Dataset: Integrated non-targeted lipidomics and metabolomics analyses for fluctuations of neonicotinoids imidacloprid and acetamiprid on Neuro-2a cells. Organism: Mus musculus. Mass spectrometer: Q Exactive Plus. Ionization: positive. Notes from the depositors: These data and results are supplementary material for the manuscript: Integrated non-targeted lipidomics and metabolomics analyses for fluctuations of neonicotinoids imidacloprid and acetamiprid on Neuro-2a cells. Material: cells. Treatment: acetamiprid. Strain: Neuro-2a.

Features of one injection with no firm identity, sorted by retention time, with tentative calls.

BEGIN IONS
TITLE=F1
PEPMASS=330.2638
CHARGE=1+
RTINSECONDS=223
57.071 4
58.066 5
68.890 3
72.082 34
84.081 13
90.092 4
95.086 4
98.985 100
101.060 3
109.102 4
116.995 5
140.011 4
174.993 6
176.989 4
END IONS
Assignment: Tentative composition C18H36NO4+. Some main peaks are unassigned, so the spectrum may be mixed.

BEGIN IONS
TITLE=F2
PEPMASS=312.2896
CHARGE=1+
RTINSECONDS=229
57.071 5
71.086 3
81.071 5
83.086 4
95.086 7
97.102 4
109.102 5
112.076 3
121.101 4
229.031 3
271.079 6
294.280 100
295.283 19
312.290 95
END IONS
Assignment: Tentative composition C19H38NO2+. A better scan would help confirm this.
Fragment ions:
- 57.071 C4H9+
- 81.071 C6H9+
- 95.086 C7H11+
- 109.102 C8H13+
- 294.280 C19H36NO+ loss of H2O
- 312.290 C19H38NO2+ (precursor)

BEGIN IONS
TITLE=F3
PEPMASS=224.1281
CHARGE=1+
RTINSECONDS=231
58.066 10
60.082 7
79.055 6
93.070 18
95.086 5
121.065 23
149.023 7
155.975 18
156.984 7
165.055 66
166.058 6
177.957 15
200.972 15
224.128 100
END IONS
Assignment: Tentative composition C12H18NO3+.
Fragment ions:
- 58.066 C3H8N+
- 60.082 C3H10N+
- 79.055 C6H7+
- 93.070 C7H9+
- 95.086 C7H11+
- 121.065 C8H9O+
- 165.055 C9H9O3+ loss of C3H9N
- 224.128 C12H18NO3+ (precursor)

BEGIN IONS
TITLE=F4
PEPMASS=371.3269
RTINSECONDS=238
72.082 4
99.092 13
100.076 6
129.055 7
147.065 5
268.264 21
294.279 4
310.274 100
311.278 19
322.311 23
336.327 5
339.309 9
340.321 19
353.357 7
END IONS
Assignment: Formula candidates: C21H43N2O3+, score 0.87. If right, neutral C21H42N2O3, [M+H]+. Under C21H43N2O3+: fragment formulas: 310.274 C19H36NO2+, 294.279 C19H36NO+, 268.264 C17H34NO+, 129.055 C6H9O3+, 100.076 C5H10NO+, 99.092 C5H11N2+, 72.082 C4H10N+. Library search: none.

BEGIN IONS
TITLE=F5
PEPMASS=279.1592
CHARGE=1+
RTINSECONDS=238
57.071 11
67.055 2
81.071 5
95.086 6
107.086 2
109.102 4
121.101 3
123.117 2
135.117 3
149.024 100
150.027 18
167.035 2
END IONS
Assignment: Ion C16H23O4+, likely [M+H]+ of C16H22O4; structure open. Likely class: Benzene and substituted derivatives.
Structure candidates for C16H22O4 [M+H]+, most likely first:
- Dibutyl phthalate, CCCCOC(=O)c1ccccc1C(=O)OCCCC 30%
- Diisobutyl phthalate, CC(C)COC(=O)c1ccccc1C(=O)OCC(C)C 8%
- not listed 62%
Fragment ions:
- 57.071 C4H9+
- 81.071 C6H9+
- 95.086 C7H11+
- 109.102 C8H13+
- 149.024 C8H5O3+

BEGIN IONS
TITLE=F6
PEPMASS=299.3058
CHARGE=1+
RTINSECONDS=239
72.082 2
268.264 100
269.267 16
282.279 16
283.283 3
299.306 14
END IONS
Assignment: Tentatively N-[3-(methylamino)propyl]tetradecanamide, CCCCCCCCCCCCCC(=O)NCCCNC or a related isomer (C18H38N2O, [M+H]+).
Structure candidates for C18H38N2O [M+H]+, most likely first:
- N-[3-(methylamino)propyl]tetradecanamide, CCCCCCCCCCCCCC(=O)NCCCNC 50%
- not listed 50%
Fragment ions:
- 268.264 C17H34NO+ loss of CH5N
- 282.279 C18H36NO+ loss of NH3
- 299.306 C18H39N2O+ (precursor)

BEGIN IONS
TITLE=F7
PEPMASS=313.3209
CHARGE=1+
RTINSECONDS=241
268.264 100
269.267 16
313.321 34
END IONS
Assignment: [M+H]+ of C19H40N2O; probably N-[3-(dimethylamino)propyl]tetradecanamide, CCCCCCCCCCCCCC(=O)NCCCN(C)C or a near isomer.
Structure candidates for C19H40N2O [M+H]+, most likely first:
- N-[3-(dimethylamino)propyl]tetradecanamide, CCCCCCCCCCCCCC(=O)NCCCN(C)C 81%
- not listed 19%
Fragment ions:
- 268.264 C17H34NO+ loss of C2H7N
- 313.321 C19H41N2O+ (precursor)

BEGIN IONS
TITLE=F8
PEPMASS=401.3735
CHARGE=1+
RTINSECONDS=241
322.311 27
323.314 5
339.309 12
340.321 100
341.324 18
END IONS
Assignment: Tentatively CCCCCCC(O)CCCCCCCCCCC(=O)NCCC[N+](C)(C)[O-] or a related isomer (C23H48N2O3, [M+H]+).
Structure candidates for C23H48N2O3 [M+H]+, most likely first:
- CCCCCCC(O)CCCCCCCCCCC(=O)NCCC[N+](C)(C)[O-] 68%
- not listed 32%
Fragment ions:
- 322.311 C21H40NO+ loss of C2H9NO2
- 340.321 C21H42NO2+ loss of C2H7NO

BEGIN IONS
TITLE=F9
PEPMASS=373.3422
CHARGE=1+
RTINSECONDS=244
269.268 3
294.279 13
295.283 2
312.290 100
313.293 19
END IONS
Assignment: Formula candidates: C21H45N2O3+, score 0.62. Under C21H45N2O3+: assigned ions: 312.290 C19H38NO2+, 294.279 C19H36NO+. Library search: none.

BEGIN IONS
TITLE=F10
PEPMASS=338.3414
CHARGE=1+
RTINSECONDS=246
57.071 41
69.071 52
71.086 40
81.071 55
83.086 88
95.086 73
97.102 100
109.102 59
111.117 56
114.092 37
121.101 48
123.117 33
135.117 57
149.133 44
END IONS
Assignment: Ion C22H44NO+, likely [M+H]+ of C22H43NO; structure open. Likely class: Fatty Acyls.
Fragment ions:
- 57.071 C4H9+
- 69.071 C5H9+
- 71.086 C5H11+
- 81.071 C6H9+
- 83.086 C6H11+
- 95.086 C7H11+
- 97.102 C7H13+
- 109.102 C8H13+
- 111.117 C8H15+
- 114.092 C6H12NO+
- 121.101 C9H13+
- 123.117 C9H15+
- 135.117 C10H15+
- 149.133 C11H17+

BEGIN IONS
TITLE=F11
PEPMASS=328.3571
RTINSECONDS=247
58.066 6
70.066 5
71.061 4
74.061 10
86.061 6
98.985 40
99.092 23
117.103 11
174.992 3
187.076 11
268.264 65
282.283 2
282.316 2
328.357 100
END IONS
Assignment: Low-mass fragments fit 117.103 C5H13N2O+, 99.092 C5H11N2+, 86.061 C4H8NO+, 74.061 C3H8NO+, 71.061 C3H7N2+, 70.066 C4H8N+, 58.066 C3H8N+. No confident formula. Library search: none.

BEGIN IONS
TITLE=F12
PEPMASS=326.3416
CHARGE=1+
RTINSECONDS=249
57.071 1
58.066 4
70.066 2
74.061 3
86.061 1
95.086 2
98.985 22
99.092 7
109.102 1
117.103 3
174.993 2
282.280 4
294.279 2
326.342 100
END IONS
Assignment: Ion formula C21H44NO+; adduct and structure open. A better scan would help confirm this.

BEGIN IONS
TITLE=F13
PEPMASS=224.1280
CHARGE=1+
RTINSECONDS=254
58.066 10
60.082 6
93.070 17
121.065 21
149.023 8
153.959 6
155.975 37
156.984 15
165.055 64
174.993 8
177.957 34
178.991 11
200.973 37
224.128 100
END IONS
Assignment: Tentative composition C12H18NO3+.

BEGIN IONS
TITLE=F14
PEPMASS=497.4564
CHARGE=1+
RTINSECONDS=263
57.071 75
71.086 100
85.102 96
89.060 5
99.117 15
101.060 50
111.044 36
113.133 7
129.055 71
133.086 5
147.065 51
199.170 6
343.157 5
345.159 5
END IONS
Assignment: Ion formula C31H61O4+; adduct and structure open. Likely class: Fatty Acyls. A better scan would help confirm this.
Fragment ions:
- 57.071 C4H9+
- 71.086 C5H11+
- 85.102 C6H13+
- 99.117 C7H15+
- 101.060 C5H9O2+
- 111.044 C6H7O2+
- 113.133 C8H17+
- 129.055 C6H9O3+
- 147.065 C6H11O4+
- 199.170 C12H23O2+

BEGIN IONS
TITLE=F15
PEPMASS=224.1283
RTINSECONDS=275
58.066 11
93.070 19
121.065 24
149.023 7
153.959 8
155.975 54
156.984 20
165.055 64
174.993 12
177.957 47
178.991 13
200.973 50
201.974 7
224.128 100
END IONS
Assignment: Tentative composition C12H18NO3+.

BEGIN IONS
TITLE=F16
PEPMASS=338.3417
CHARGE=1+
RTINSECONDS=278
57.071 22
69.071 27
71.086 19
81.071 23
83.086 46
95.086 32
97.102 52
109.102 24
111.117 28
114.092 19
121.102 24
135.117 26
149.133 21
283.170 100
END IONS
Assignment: Ion formula C22H44NO+; adduct and structure open. Likely class: Fatty Acyls.
Fragment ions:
- 57.071 C4H9+
- 69.071 C5H9+
- 71.086 C5H11+
- 81.071 C6H9+
- 83.086 C6H11+
- 95.086 C7H11+
- 97.102 C7H13+
- 109.102 C8H13+
- 111.117 C8H15+
- 114.092 C6H12NO+
- 121.102 C9H13+
- 135.117 C10H15+
- 149.133 C11H17+

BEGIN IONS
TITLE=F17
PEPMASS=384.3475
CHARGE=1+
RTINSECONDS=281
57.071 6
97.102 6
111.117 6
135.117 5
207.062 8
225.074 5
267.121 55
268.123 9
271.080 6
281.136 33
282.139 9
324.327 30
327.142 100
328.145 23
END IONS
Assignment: Ion formula C23H46NO3+; adduct and structure open. A better scan would help confirm this.

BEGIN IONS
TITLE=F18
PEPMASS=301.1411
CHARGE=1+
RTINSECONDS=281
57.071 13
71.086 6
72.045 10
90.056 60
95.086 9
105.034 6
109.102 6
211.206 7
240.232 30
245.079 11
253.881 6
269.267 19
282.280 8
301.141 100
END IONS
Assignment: Ion C16H22NaO4+, likely [M+Na]+ of C16H22O4; structure open.

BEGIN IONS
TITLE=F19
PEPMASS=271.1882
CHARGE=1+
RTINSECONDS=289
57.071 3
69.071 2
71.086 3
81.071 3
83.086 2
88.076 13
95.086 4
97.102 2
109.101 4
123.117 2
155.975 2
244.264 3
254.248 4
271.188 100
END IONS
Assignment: Low-mass fragments fit 71.086 C5H11+, 69.071 C5H9+, 57.071 C4H9+. No confident formula. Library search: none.

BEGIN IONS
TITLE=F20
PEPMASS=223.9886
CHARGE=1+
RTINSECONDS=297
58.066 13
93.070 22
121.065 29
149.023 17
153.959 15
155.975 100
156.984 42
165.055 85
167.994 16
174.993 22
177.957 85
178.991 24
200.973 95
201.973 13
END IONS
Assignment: No confident formula. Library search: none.

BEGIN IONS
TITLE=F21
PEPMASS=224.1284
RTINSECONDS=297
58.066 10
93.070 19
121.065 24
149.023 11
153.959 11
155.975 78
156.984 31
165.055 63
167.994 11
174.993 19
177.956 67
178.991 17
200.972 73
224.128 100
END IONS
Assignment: Tentative composition C12H18NO3+. Some main peaks are unassigned, so the spectrum may be mixed.

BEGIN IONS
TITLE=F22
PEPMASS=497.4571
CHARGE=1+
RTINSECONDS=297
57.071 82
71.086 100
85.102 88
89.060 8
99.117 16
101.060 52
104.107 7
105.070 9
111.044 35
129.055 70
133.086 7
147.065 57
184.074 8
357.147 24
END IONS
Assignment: Tentative composition C31H61O4+. A better scan would help confirm this.
Fragment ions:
- 57.071 C4H9+
- 71.086 C5H11+
- 85.102 C6H13+
- 99.117 C7H15+
- 101.060 C5H9O2+
- 105.070 C8H9+
- 111.044 C6H7O2+
- 129.055 C6H9O3+
- 147.065 C6H11O4+

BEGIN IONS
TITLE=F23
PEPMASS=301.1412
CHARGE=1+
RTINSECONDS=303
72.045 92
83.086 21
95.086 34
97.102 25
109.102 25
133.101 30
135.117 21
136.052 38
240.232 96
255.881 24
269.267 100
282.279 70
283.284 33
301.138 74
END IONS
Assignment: Tentative composition C16H22NaO4+. A better scan would help confirm this.

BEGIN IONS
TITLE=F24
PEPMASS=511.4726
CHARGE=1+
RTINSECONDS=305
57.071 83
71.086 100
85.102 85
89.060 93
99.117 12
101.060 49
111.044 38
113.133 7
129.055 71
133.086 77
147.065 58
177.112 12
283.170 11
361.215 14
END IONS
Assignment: Tentative composition C32H63O4+. Likely class: Fatty Acyls.
Fragment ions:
- 57.071 C4H9+
- 71.086 C5H11+
- 85.102 C6H13+
- 99.117 C7H15+
- 101.060 C5H9O2+
- 111.044 C6H7O2+
- 113.133 C8H17+
- 129.055 C6H9O3+
- 147.065 C6H11O4+

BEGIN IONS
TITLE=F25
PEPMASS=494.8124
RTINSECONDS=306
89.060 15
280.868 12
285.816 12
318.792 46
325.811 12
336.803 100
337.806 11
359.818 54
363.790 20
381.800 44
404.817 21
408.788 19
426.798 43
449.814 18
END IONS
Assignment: Likely inorganic or metal-containing ion.

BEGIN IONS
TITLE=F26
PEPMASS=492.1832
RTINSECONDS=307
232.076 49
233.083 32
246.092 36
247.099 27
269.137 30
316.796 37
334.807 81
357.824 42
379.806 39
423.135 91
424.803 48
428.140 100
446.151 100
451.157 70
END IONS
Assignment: No confident formula. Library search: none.

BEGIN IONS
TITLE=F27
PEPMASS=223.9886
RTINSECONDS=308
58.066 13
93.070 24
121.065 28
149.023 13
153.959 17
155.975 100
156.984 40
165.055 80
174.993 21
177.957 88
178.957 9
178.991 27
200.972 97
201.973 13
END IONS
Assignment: No confident formula. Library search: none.

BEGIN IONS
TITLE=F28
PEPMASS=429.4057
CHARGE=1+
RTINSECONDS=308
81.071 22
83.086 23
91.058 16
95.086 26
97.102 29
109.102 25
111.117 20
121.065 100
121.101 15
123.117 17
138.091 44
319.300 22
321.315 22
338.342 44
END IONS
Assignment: Formula candidates: C25H53N2O3+, score 0.58. If right, neutral C25H52N2O3, [M+H]+. Under C25H53N2O3+: peaks explained: 338.342 C22H44NO+, 319.300 C22H39O+, 138.091 C8H12NO+, 123.117 C9H15+, 121.101 C9H13+, 121.065 C8H9O+, 111.117 C8H15+, 109.102 C8H13+, 97.102 C7H13+, 95.086 C7H11+, 83.086 C6H11+, 81.071 C6H9+. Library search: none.

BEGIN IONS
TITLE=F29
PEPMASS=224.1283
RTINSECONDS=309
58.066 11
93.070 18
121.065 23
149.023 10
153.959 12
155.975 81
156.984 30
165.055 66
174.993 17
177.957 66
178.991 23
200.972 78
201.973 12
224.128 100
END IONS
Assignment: Tentative composition C12H18NO3+. Some main peaks are unassigned, so the spectrum may be mixed.
